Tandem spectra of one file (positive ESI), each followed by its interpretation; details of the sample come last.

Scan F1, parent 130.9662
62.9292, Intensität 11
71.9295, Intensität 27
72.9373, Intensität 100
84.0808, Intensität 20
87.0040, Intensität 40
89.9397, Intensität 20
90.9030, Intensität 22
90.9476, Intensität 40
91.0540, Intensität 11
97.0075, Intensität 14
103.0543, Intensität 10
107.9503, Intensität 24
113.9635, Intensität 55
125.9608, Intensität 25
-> Reads as inorganic or metal-containing ion. Elutes at 3.7 min.

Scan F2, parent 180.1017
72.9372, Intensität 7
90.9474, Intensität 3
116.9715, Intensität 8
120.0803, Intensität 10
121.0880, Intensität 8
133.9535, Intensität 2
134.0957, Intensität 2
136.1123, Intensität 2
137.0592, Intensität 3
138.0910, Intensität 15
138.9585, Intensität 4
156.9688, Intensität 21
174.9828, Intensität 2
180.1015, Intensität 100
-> Main product ions: 138.0910 C8H12NO+, 137.0592 C8H9O2+, 136.1123 C9H14N+, 134.0957 C9H12N+, 120.0803 C8H10N+. Ion formula C10H14NO2+; adduct and structure open. Elutes at 3.7 min.

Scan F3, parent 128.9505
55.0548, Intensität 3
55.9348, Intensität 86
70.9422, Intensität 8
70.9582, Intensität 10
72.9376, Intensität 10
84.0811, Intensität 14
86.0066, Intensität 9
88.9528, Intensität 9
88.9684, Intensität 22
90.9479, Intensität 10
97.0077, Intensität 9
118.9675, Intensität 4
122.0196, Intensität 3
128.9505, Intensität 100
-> Reads as inorganic or metal-containing ion. Elutes at 3.7 min.

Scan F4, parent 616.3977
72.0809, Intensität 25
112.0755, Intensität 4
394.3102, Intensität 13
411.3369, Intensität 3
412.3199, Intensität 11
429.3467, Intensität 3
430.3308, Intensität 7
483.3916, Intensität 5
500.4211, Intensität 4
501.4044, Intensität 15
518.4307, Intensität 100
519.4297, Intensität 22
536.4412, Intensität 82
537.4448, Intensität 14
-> C31H58N3O7S+; most likely C31H57N3O7S as [M+H]+. No structure assigned. Likely class: Steroids and steroid derivatives. Elutes at 3.7 min.
Possible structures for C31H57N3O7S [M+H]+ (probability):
7% CC(CCC(=O)NCCCCNCCCN)C1CCC2C3C(O)CC4CC(OS(=O)(=O)O)CCC4(C)C3CC(O)C12C (in silico)
7% CC(CCC(=O)NCCCNCCCCN)C1CCC2C3C(O)CC4CC(OS(=O)(=O)O)CCC4(C)C3CC(O)C12C (in silico)
86% none of these

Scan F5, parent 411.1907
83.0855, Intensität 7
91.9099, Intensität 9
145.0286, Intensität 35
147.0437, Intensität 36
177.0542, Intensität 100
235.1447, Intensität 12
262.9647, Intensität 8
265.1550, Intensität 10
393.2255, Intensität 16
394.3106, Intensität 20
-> Fragment formulas: 265.1550 C14H21N2O3+, 235.1447 C13H19N2O2+, 177.0542 C10H9O3+, 147.0437 C9H7O2+, 145.0286 C9H5O2+, 83.0855 C6H11+. [M+H]+ of C23H26N2O5; best candidate, uncertain: COc1cc(C=CC(=O)NCCCCNC(=O)C=Cc2ccc(O)cc2)ccc1O. Likely class: Cinnamic acids and derivatives. Elutes at 3.8 min.
Possible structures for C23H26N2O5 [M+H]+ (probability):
70% COc1cc(C=CC(=O)NCCCCNC(=O)C=Cc2ccc(O)cc2)ccc1O
4% Coumaroyl feruloylputrescine, COc1cc(C=CC(=O)N(CCCCN)C(=O)C=Cc2ccc(O)cc2)ccc1O
26% none of these

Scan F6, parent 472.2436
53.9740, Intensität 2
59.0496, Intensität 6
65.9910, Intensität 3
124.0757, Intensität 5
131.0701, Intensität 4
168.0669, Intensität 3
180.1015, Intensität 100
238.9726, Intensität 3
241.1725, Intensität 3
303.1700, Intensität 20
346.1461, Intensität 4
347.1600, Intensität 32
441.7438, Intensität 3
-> Best ion formula, uncertain: C25H34N3O6+. Another ion of the same compound would help confirm this. Elutes at 3.8 min.

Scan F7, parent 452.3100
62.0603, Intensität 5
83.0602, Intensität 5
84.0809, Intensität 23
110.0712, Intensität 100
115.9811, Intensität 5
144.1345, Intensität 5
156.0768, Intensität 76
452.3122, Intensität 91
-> Best ion formula, uncertain: C24H42N3O5+. Another ion of the same compound would help confirm this. Elutes at 3.8 min.

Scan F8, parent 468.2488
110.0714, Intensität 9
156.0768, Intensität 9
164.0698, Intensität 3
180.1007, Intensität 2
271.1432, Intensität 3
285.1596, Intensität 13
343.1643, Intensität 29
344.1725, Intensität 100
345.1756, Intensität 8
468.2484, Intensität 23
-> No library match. Ranked ion formulas (unconfirmed): C26H34N3O5+, score 0.78. Top candidate: [M+H]+ of C26H33N3O5. If C26H34N3O5+: main product ions: 343.1643 C19H23N2O4+, 285.1596 C17H21N2O2+, 156.0768 C6H10N3O2+, 110.0714 C5H8N3+. Elutes at 3.8 min.

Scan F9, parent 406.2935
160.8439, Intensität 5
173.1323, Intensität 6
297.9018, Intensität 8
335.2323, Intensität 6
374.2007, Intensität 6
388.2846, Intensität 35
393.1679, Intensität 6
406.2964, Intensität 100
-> Fragments: 388.2846 C24H38NO3+, 173.1323 C13H17+. Best ion formula, uncertain: C24H40NO4+. Elutes at 3.9 min.

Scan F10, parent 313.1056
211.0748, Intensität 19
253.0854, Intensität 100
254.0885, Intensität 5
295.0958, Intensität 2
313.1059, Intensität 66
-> Peaks explained: 253.0854 C16H13O3+, 211.0748 C14H11O2+. Best ion formula, uncertain: C18H17O5+. Elutes at 3.9 min.
Possible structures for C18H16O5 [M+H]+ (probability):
26% Combretastatin D-1, O=C1CCc2ccc(O)c(c2)Oc2ccc(cc2)C2OC2CO1
4% O=C1CCc2ccc(O)c(c2)Oc2cccc(c2)C2OC2CO1
70% none of these

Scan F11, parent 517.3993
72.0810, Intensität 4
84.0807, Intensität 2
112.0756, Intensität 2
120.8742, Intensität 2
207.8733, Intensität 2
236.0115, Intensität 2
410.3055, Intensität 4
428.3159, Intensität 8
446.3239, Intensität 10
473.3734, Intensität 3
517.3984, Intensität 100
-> Assigned ions: 446.3239 C27H44NO4+, 428.3159 C27H42NO3+, 72.0810 C4H10N+. Best ion formula, uncertain: C31H53N2O4+. Elutes at 3.9 min.
Possible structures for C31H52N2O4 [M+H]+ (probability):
38% CCCCCCCCCCCCCCCC(=O)NC(CN1CCCC1)C(O)c1ccc2c(c1)OCCO2
7% COCC1(C)C(NC(=O)C(C)C)CC=C2CC3C(=O)CC4(C)C(C(C)N(C)C)C(O)CC4(C)C3CCC21
6% CCC(C)C(=O)NC1CC=C2CC3C(=O)CC4(C)C(C(C)N(C)C)C(O)CC4(C)C3CCC2C1(C)CO
49% none of these

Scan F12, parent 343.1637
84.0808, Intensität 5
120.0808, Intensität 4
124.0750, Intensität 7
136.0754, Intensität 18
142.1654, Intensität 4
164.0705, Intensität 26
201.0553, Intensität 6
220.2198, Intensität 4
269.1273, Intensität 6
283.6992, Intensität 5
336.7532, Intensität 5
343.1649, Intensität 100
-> Main product ions: 164.0705 C9H10NO2+, 136.0754 C8H10NO+, 124.0750 C7H10NO+. C19H23N2O4+; most likely C19H22N2O4 as [M+H]+. No structure assigned. Elutes at 3.9 min.
Possible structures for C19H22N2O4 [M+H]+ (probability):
22% CCOC(=O)C(NC(=O)Cn1c(C)cc(=O)cc1C)c1ccccc1
9% CCCOC(=O)c1ccc(NC(=O)Cn2c(C)cc(=O)cc2C)cc1
6% CCCOC(=O)c1cccc(NC(=O)Cn2c(C)cc(=O)cc2C)c1
63% none of these

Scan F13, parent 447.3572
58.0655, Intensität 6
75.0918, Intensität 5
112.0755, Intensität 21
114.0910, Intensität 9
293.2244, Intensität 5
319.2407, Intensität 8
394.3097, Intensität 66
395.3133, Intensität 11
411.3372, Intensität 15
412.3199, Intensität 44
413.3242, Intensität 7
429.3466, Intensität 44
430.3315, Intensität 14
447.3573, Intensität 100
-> [M+H-H2O]+ of C27H48N2O4; best candidate, uncertain: 1,3-diaminopropane-CA, CC(CCC(=O)NCCCN)C1CCC2C3C(O)CC4CC(O)CCC4(C)C3CC(O)C12C. Elutes at 3.9 min.
Possible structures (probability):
61% 1,3-diaminopropane-CA, CC(CCC(=O)NCCCN)C1CCC2C3C(O)CC4CC(O)CCC4(C)C3CC(O)C12C as [M+H-H2O]+
3% CC(CCC(=O)NCCCN)C1CCC2C3CCC4CC(=O)CCC4(C)C3CC(O)C12C as [M+H]+ (in silico)
36% none of these

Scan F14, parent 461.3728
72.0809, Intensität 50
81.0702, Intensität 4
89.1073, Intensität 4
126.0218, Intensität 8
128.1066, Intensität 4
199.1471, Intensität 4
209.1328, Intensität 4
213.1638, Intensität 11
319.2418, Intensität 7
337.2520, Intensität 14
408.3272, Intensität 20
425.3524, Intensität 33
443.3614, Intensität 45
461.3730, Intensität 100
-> Peaks explained: 443.3614 C28H47N2O2+, 72.0809 C4H10N+. [M+H-H2O]+ of C28H50N2O4; probably Putrescine-CA, CC(CCC(=O)NCCCCN)C1CCC2C3C(O)CC4CC(O)CCC4(C)C3CC(O)C12C or a near isomer. Elutes at 3.9 min.
Possible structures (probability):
40% Putrescine-CA, CC(CCC(=O)NCCCCN)C1CCC2C3C(O)CC4CC(O)CCC4(C)C3CC(O)C12C as [M+H-H2O]+
3% CC(CCC(=O)NCCCCN)C1CCC2C3CCC4CC(=O)CCC4(C)C3CC(O)C12C as [M+H]+ (in silico)
57% none of these

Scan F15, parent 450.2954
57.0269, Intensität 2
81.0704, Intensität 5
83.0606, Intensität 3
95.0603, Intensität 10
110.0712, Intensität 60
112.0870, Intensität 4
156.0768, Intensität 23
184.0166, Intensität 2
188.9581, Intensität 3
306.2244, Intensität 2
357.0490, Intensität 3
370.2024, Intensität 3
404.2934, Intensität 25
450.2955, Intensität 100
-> C24H40N3O5+; most likely C24H39N3O5 as [M+H]+. No structure assigned. Elutes at 3.9 min.

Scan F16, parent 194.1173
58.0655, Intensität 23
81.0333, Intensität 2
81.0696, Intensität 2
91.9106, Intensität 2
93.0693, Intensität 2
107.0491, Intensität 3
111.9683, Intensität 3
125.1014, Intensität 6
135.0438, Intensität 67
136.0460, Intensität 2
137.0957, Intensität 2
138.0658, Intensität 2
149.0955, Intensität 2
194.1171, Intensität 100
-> Peaks explained: 135.0438 C8H7O2+, 107.0491 C7H7O+, 58.0655 C3H8N+. Tentatively (4-carboxyphenyl)methyl-trimethylazanium, C[N+](C)(C)Cc1ccc(C(=O)O)cc1 or a related isomer (C11H16NO2, [M]+). Elutes at 3.9 min.
Possible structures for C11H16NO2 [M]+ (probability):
49% (4-carboxyphenyl)methyl-trimethylazanium, C[N+](C)(C)Cc1ccc(C(=O)O)cc1
6% (3-carboxyphenyl)methyl-trimethylazanium, C[N+](C)(C)Cc1cccc(C(=O)O)c1
45% none of these

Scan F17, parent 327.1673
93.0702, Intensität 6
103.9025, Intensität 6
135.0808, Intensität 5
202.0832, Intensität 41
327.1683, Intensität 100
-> Assigned ions: 202.0832 C10H13NNaO2+, 93.0702 C7H9+. C17H24N2NaO3+; most likely C17H24N2O3 as [M+Na]+. No structure assigned. Elutes at 3.9 min.

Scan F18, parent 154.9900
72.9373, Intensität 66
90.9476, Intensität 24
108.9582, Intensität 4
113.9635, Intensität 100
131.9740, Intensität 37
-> Reads as inorganic or metal-containing ion. Elutes at 4.0 min.

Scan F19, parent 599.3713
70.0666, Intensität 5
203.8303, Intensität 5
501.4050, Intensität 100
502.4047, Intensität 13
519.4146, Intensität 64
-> C31H55N2O7S+; most likely C31H54N2O7S as [M+H]+. No structure assigned. Elutes at 4.0 min.

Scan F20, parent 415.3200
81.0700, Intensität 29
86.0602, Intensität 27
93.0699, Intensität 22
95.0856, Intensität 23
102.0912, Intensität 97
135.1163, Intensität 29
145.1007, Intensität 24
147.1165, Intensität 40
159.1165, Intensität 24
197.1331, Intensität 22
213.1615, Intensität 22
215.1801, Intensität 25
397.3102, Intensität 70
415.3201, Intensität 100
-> Assigned ions: 397.3102 C27H41O2+, 147.1165 C11H15+, 135.1163 C10H15+, 81.0700 C6H9+. Best ion formula, uncertain: C27H43O3+. Elutes at 4.0 min.

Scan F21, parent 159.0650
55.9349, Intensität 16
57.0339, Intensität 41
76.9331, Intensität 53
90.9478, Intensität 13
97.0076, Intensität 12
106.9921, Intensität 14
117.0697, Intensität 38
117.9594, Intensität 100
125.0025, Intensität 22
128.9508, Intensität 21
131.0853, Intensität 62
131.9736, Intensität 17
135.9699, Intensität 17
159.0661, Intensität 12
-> Best ion formula, uncertain: C7H11O4+. A better scan would help confirm this. Elutes at 4.0 min.

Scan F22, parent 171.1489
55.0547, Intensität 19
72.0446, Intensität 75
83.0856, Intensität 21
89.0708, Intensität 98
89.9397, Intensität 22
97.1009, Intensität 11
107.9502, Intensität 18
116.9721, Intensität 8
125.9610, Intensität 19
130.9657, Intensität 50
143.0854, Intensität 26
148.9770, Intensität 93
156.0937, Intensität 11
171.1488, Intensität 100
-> Main product ions: 89.0708 C3H9N2O+, 83.0856 C6H11+, 72.0446 C3H6NO+, 55.0547 C4H7+. [M+H]+ of C9H18N2O; best candidate, uncertain: 3-Cyclohexyl-1,1-dimethylurea, CN(C)C(=O)NC1CCCCC1. Elutes at 4.1 min.

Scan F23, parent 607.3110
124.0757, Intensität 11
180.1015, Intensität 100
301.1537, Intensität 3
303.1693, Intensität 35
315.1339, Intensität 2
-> Fragments: 303.1693 C17H23N2O3+, 180.1015 C10H14NO2+, 124.0757 C7H10NO+. Best ion formula, uncertain: C33H43N4O7+. Likely class: Tetrapyrroles and derivatives. Elutes at 4.1 min.

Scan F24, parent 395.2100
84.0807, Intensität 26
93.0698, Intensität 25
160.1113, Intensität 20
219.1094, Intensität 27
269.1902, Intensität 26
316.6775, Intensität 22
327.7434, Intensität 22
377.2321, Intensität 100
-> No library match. No formula scored well. Small ions: 160.1113 C11H14N+, 93.0698 C7H9+, 84.0807 C5H10N+. Often a marker: 84.0807 (lysine or pipecolate immonium); isomers are possible. Elutes at 4.1 min.

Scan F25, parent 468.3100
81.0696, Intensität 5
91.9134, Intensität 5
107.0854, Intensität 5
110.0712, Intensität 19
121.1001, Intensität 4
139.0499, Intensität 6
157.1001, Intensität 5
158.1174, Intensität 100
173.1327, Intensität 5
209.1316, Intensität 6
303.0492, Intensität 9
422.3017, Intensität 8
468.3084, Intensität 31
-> Best ion formula, uncertain: C29H42NO4+. A better scan would help confirm this. Elutes at 4.1 min.

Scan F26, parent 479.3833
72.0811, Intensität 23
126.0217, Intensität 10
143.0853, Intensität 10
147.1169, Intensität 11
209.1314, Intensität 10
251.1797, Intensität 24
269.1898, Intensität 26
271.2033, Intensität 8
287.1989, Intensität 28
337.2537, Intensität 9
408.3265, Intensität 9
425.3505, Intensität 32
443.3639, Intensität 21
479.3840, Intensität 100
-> Assigned ions: 425.3505 C28H45N2O+, 251.1797 C19H23+, 72.0811 C4H10N+. [M+H]+ of C28H50N2O4; probably Putrescine-CA, CC(CCC(=O)NCCCCN)C1CCC2C3C(O)CC4CC(O)CCC4(C)C3CC(O)C12C or a near isomer. Likely class: Steroids and steroid derivatives. Elutes at 4.1 min.
Possible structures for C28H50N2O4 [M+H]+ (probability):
18% Putrescine-CA, CC(CCC(=O)NCCCCN)C1CCC2C3C(O)CC4CC(O)CCC4(C)C3CC(O)C12C
13% CC(CCC(=O)NCCCCN)C1CCC2C3C(O)C(O)C4CC(O)CCC4(C)C3CCC12C (in silico)
69% none of these

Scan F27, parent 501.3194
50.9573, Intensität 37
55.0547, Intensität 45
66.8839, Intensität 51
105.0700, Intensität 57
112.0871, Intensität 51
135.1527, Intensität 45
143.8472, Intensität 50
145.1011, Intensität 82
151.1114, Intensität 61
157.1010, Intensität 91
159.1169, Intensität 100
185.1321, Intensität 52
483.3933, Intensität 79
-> Fragment formulas: 159.1169 C12H15+, 157.1010 C12H13+, 151.1114 C10H15O+, 145.1011 C11H13+. Best ion formula, uncertain: C30H45O6+. Elutes at 4.1 min.

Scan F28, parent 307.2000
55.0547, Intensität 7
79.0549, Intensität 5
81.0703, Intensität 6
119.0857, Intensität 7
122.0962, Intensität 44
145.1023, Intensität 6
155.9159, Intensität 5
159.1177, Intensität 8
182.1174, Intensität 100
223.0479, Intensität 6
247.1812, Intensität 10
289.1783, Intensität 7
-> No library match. Ranked ion formulas (unconfirmed): C17H27N2O3+, score 0.57. Top candidate: [M+H]+ of C17H26N2O3. If C17H27N2O3+: main product ions: 182.1174 C10H16NO2+, 122.0962 C8H12N+. Elutes at 4.1 min.

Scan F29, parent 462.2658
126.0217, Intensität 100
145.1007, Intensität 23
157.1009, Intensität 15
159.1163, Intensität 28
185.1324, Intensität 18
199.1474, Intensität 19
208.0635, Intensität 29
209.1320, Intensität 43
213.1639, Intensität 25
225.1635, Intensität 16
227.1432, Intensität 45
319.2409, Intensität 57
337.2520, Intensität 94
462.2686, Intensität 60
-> Fragments: 337.2520 C24H33O+, 319.2409 C24H31+, 227.1432 C16H19O+, 126.0217 C2H8NO3S+. Best ion formula, uncertain: C26H40NO4S+. Elutes at 4.1 min.

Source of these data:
Sample origin: Mus musculus
Acquired on: Q Exactive
Study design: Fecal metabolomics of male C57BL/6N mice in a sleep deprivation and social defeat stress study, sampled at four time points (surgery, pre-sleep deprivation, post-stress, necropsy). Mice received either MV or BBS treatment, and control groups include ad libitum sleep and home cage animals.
Extract: methanol-water (1:1)
Treatment: MV
Time: post stress
Material: stool
Method: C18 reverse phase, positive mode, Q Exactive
Latitude and longitude as deposited: 42.06 N, 87.67 W
Sleep: ad libitum
Strain: C57BL/6N
Dataset: ONR Primary - Stool
